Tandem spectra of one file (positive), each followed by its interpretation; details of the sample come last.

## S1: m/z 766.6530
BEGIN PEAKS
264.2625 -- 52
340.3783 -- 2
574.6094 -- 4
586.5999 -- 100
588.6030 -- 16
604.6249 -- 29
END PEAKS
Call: Ion formula C46H88NO7+; adduct and structure open. This scan alone may not settle the call. RT = 23.6 min

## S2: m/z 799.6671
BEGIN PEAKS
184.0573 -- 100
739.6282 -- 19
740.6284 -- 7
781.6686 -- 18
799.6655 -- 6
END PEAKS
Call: Ion formula C46H92N2O6P+; adduct and structure open. This scan alone may not settle the call. Much of the strong signal is not assigned to this ion. RT = 23.1 min

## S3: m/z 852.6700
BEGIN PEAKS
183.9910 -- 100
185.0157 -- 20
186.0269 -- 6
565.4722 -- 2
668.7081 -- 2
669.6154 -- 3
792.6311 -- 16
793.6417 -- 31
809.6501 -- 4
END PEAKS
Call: Best ion formula, uncertain: C50H93NO7P+. The selected precursor is its M+2 isotope peak. Confidence 0.63. RT = 23.0 min

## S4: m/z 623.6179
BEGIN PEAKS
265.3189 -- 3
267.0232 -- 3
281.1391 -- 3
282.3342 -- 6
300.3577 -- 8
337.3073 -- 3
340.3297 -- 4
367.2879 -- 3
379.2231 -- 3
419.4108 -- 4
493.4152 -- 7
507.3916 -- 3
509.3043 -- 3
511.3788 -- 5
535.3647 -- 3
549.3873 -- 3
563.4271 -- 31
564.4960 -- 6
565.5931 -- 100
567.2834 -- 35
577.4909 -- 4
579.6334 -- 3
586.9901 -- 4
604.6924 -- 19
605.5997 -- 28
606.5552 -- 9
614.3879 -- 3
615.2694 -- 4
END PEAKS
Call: Likely inorganic or metal-containing ion. This scan alone may not settle the call. Confidence 0.78. RT = 22.9 min

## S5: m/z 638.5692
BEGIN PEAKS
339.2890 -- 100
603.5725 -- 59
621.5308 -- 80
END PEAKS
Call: Ion C39H76NO5+, likely [M+NH4]+ of C39H72O5; structure open. RT = 23.4 min

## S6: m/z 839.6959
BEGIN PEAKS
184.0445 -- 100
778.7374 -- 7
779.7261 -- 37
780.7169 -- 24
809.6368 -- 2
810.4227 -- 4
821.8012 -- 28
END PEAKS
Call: Best ion formula, uncertain: C49H96N2O6P+. This scan alone may not settle the call. RT = 23.4 min

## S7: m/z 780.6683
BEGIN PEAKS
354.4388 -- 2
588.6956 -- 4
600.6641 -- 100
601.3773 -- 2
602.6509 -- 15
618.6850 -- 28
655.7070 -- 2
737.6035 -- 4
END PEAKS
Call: Best ion formula, uncertain: C47H90NO7+. RT = 24.0 min

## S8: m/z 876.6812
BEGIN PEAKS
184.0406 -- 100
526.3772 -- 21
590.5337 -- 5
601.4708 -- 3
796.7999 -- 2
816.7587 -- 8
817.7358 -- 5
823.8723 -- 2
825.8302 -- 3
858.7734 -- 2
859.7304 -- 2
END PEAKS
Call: Best ion formula, uncertain: C52H95NO7P+. This scan alone may not settle the call. RT = 23.8 min

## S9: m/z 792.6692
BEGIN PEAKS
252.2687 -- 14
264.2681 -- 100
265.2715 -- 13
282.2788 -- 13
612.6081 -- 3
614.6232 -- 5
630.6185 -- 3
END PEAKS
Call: Probably HexCer 42:2;O2, C48H91NO8, as [M+H-H2O]+. Confidence 0.81. RT = 23.5 min.
Fragment ions: 614.6232 = C42H80NO+; 282.2788 = C18H36NO+; 264.2681 = C18H34N+; 252.2687 = C17H34N+

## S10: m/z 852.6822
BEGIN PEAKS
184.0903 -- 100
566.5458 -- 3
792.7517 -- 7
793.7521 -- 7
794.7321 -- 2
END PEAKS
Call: Best ion formula, uncertain: C50H95NO7P+. This scan alone may not settle the call. RT = 24.0 min

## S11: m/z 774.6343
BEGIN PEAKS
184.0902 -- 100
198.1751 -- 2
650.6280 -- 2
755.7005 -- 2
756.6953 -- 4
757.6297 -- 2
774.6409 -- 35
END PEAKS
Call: Best ion formula, uncertain: C44H89NO7P+. This scan alone may not settle the call. RT = 23.0 min

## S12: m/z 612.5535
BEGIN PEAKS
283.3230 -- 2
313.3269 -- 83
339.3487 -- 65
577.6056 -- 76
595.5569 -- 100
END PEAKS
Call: Ion formula C37H74NO5+; adduct and structure open. This scan alone may not settle the call. RT = 23.3 min

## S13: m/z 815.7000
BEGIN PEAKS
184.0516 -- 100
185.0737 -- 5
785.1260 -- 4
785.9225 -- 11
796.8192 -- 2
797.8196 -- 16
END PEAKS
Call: A weak lead: SM 42:1;O2, C47H95N2O6P, [M+H]+. Confidence 0.57. RT = 23.8 min

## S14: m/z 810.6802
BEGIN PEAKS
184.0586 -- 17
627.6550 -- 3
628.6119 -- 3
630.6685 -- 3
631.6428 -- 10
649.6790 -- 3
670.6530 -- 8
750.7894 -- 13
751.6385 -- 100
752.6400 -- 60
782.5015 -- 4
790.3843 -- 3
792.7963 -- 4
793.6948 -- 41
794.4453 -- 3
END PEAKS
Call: Best ion formula, uncertain: C48H92NO8+. This scan alone may not settle the call. RT = 23.5 min

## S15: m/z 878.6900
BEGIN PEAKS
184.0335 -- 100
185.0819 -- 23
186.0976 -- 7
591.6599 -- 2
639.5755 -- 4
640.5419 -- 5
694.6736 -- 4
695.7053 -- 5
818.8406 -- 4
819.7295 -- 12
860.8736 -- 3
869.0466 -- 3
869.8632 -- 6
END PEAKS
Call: Best ion formula, uncertain: C52H95NO7P+. The selected precursor is its M+2 isotope peak. RT = 23.2 min

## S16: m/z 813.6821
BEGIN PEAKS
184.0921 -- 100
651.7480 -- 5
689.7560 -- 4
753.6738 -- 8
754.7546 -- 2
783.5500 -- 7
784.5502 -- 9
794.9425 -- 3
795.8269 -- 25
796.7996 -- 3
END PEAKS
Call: Ion formula C47H94N2O6P+; adduct and structure open. This scan alone may not settle the call. Much of the strong signal is not assigned to this ion. RT = 23.9 min

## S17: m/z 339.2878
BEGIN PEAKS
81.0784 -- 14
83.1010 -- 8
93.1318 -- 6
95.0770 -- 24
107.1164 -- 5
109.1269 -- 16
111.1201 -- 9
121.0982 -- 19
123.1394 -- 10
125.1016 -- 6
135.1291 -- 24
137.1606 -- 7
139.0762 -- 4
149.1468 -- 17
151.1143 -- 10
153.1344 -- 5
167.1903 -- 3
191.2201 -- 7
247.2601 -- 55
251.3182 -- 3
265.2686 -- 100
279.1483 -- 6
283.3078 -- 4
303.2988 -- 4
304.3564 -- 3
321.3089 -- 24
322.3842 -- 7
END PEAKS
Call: Ion formula C21H39O3+; adduct and structure open. This scan alone may not settle the call. RT = 23.5 min

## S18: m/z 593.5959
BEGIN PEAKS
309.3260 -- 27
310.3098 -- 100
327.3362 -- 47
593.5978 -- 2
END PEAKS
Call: Likely CCCCCCCCCCCCCCCCCC(=O)NCCNC(=O)CCCCCCCCCCCCCCCCC or a close isomer (C38H76N2O2, [M+H]+). Likely class: Fatty Acyls. Confidence 0.75. RT = 23.9 min.
Structure candidates for C38H76N2O2 [M+H]+, most likely first: CCCCCCCCCCCCCCCCCC(=O)NCCNC(=O)CCCCCCCCCCCCCCCCC 0.75; something else 0.25
Fragment ions: 593.5978 = C38H77N2O2+ precursor; 327.3362 = C20H43N2O+; 310.3098 = C20H40NO+; 309.3260 = C20H41N2+

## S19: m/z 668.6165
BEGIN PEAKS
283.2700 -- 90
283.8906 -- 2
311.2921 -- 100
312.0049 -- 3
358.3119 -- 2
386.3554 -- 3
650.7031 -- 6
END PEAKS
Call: Best ion formula, uncertain: C41H82NO5+. RT = 23.9 min

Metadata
Mass spectrometer: LTQ Velos ETD
Method: LC-MS/MS lipidomics, positive mode
Run type: pooled QC
Dataset: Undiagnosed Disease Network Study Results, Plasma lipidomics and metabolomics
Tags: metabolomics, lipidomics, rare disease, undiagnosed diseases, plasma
